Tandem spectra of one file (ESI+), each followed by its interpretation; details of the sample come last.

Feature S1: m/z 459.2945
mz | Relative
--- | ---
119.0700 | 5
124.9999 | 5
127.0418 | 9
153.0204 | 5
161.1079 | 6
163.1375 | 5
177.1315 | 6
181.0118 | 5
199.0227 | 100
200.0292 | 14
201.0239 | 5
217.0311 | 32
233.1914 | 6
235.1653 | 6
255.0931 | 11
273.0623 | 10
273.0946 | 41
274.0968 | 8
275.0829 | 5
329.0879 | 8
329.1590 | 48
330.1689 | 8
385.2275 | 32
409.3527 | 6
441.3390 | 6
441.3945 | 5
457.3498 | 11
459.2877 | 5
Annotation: Tentative composition C24H43O8+. RT = 7.5 min.
Ranked candidates for C24H42O8 [M+H]+: tetratert-butyl butane-1,1,4,4-tetracarboxylate, CC(C)(C)OC(=O)C(CCC(C(=O)OC(C)(C)C)C(=O)OC(C)(C)C)C(=O)OC(C)(C)C, p=0.06; tetrabutyl butane-1,2,2,4-tetracarboxylate, CCCCOC(=O)CCC(CC(=O)OCCCC)(C(=O)OCCCC)C(=O)OCCCC, p=0.05; tetratert-butyl butane-1,2,3,4-tetracarboxylate, CC(C)(C)OC(=O)CC(C(=O)OC(C)(C)C)C(CC(=O)OC(C)(C)C)C(=O)OC(C)(C)C, p=0.05; tetrabutyl butane-1,2,3,4-tetracarboxylate, CCCCOC(=O)CC(C(=O)OCCCC)C(CC(=O)OCCCC)C(=O)OCCCC, p=0.04; other, p=0.80
Assigned peaks: 119.0700: C5H11O3+; 181.0118: C8H5O5+; 199.0227: C8H7O6+; 233.1914: C16H25O+; 273.0946: C12H17O7+; 329.1590: C16H25O7+

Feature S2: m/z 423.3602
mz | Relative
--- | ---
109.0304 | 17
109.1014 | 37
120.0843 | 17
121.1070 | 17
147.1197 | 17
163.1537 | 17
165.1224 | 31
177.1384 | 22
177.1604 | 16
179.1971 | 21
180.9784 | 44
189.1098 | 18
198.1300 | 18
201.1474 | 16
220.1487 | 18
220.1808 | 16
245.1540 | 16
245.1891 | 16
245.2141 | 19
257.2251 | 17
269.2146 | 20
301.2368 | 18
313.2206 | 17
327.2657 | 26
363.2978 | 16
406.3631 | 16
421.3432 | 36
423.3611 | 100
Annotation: Tentative composition C30H47O+. This scan alone may not settle the call. Much of the strong signal is not assigned to this ion. RT = 8.5 min

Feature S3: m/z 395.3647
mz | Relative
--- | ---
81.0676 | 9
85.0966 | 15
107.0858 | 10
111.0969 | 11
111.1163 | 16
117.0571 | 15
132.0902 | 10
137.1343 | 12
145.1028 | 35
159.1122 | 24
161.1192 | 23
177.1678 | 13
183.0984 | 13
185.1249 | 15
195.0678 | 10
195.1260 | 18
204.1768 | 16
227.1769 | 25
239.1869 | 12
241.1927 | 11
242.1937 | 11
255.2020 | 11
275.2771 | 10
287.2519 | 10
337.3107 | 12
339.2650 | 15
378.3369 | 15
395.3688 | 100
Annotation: Tentative composition C29H47+. This scan alone may not settle the call. Much of the strong signal is not assigned to this ion. RT = 7.7 min

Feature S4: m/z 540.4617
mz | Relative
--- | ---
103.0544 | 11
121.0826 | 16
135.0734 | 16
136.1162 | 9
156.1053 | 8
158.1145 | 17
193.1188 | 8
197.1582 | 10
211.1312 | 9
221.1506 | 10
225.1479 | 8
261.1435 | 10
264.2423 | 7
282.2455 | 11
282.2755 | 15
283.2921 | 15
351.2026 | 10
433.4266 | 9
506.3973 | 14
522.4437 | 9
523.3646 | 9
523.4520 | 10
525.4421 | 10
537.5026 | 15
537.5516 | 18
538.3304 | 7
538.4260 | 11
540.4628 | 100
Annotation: Tentative composition C32H62NO5+. Much of the strong signal is not assigned to this ion. RT = 8.5 min

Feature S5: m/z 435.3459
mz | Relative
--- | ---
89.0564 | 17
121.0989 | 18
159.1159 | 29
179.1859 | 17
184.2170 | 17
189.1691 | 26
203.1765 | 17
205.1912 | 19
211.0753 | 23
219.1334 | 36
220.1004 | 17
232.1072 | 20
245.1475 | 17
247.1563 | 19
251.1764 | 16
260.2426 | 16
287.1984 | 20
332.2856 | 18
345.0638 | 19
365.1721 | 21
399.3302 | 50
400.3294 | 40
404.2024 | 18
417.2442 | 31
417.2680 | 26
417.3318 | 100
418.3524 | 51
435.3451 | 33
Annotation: Tentative composition C27H47O4+. Much of the strong signal is not assigned to this ion. RT = 7.4 min

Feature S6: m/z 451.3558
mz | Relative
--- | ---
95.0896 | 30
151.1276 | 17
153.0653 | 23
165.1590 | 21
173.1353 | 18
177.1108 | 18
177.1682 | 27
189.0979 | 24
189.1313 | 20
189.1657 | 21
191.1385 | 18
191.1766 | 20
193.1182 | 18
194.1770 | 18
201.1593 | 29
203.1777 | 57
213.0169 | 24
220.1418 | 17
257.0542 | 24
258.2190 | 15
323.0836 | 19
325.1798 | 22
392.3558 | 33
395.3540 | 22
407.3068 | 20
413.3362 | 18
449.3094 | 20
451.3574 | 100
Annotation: The ion is C31H47O2+. This scan alone may not settle the call. Much of the strong signal is not assigned to this ion. RT = 8.1 min

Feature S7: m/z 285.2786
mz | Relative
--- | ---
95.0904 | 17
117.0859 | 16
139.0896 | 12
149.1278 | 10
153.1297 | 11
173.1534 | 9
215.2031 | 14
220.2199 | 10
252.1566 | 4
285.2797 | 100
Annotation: Tentative composition C18H37O2+. This scan alone may not settle the call. RT = 8.2 min

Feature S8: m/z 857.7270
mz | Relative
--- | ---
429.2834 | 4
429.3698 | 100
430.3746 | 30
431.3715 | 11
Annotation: Tentative composition C58H97O4+. Another ion of the same compound would help confirm this. RT = 8.6 min.
Assigned peaks: 429.2834: C30H37O2+; 429.3698: C29H49O2+

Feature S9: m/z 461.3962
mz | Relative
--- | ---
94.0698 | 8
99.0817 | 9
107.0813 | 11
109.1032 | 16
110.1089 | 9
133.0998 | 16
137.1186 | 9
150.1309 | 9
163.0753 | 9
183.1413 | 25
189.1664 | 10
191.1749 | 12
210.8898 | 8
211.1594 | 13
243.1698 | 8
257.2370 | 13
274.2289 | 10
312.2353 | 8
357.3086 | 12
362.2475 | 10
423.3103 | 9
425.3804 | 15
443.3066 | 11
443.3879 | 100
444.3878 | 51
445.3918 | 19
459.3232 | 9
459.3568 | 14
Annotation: Tentative composition C30H53O3+. Much of the strong signal is not assigned to this ion. RT = 8.5 min

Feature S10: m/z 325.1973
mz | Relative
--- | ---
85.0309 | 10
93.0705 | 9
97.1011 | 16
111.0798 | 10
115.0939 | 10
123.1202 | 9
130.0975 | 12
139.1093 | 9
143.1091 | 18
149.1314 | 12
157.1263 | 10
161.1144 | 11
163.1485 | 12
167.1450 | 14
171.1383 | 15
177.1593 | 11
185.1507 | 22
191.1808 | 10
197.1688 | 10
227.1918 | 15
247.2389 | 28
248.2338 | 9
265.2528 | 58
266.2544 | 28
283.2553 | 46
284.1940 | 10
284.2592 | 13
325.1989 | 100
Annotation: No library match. No confident formula. Fragments with one fitting formula: 167.1450 C11H19O+, 97.1011 C7H13+, 93.0705 C7H9+. RT = 7.7 min

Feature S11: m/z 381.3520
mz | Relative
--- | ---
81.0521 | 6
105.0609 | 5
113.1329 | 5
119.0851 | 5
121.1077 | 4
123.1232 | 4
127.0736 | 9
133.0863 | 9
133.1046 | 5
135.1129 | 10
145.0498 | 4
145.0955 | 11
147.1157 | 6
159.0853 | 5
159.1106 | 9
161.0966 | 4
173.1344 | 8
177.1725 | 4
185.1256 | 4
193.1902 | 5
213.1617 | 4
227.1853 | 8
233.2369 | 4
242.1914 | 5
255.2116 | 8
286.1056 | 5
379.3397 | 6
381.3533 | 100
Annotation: Tentative composition C28H45+. This scan alone may not settle the call. RT = 8.2 min

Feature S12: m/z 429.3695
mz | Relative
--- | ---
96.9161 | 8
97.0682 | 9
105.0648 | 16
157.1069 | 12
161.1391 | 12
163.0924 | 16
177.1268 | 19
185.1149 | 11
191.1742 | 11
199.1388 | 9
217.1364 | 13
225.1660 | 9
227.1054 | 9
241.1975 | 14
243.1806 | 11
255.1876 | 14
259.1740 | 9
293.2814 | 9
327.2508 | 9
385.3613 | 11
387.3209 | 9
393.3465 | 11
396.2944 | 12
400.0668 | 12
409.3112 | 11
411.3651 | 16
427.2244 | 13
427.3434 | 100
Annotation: Tentative composition C29H49O2+. This scan alone may not settle the call. Much of the strong signal is not assigned to this ion. RT = 8.5 min

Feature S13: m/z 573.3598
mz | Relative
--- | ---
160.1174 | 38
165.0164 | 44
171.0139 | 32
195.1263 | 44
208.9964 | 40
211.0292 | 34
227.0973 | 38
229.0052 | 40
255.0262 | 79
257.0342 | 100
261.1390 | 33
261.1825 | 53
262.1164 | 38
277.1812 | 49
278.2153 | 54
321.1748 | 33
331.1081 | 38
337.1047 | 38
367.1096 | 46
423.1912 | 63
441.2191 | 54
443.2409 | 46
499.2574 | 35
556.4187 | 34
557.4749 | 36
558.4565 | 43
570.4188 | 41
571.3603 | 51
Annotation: Tentative composition C30H53O10+. This scan alone may not settle the call. Much of the strong signal is not assigned to this ion. RT = 8.0 min

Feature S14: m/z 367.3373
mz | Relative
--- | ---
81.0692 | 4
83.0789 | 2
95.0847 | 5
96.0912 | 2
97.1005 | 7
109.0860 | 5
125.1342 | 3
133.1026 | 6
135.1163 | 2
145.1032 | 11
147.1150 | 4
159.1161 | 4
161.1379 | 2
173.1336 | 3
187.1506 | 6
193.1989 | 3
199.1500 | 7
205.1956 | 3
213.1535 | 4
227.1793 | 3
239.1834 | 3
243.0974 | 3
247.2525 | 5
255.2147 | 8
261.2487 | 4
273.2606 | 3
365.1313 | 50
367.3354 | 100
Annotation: Tentative composition C27H43+. This scan alone may not settle the call. RT = 8.0 min

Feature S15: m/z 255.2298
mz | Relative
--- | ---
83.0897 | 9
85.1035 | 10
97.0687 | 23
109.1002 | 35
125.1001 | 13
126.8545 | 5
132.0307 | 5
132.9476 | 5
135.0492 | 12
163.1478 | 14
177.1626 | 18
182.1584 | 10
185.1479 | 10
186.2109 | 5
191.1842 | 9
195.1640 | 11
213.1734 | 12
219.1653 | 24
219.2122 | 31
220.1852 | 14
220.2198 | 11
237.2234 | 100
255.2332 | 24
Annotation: C16H31O2+; most likely C16H30O2 as [M+H]+. No structure assigned. RT = 7.4 min.
Assigned peaks: 109.1002: C8H13+; 177.1626: C13H21+; 219.2122: C16H27+; 237.2234: C16H29O+; 255.2332: C16H31O2+ precursor

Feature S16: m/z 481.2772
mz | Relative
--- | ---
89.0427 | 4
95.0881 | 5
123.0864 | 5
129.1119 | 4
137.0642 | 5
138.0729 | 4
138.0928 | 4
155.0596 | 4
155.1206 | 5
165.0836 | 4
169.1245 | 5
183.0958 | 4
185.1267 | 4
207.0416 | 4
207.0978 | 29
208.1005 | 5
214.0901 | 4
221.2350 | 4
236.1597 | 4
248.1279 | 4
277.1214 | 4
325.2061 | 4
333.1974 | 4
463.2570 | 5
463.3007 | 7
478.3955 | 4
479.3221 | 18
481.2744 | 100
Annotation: Tentative composition C24H42NaO8+. Another ion of the same compound would help confirm this. RT = 7.5 min

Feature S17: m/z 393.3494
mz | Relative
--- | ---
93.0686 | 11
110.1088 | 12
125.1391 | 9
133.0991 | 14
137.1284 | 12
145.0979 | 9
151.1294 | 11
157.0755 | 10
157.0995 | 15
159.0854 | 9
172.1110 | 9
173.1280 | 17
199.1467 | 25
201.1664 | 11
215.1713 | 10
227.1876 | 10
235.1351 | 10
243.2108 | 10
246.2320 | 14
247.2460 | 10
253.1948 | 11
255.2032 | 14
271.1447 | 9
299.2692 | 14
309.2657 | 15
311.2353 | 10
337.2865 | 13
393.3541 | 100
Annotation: Tentative composition C29H45+. This scan alone may not settle the call. RT = 8.1 min

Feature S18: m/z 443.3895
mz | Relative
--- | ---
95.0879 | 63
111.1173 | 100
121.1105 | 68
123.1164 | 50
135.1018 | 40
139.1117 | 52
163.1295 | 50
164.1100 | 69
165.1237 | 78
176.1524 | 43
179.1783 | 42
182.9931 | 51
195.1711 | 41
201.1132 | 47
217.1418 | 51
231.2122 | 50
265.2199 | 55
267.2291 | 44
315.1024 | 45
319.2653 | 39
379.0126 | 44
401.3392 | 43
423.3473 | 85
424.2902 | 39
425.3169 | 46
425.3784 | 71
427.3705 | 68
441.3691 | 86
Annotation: Tentative composition C30H51O2+. This scan alone may not settle the call. Much of the strong signal is not assigned to this ion. RT = 8.4 min

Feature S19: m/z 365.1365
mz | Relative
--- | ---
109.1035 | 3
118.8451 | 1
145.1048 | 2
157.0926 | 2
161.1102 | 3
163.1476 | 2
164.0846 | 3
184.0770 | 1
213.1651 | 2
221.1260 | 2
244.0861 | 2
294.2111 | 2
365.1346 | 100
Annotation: Tentative composition C20H22NaO5+. Another ion of the same compound would help confirm this. RT = 8.1 min

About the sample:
Organism: Homo sapiens
Instrument: maXis
Method: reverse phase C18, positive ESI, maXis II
Clinical group: deceased
Treatment: decomposition of donor body outdoors
Extract: 80% methanol
Material: skin swab
Dataset: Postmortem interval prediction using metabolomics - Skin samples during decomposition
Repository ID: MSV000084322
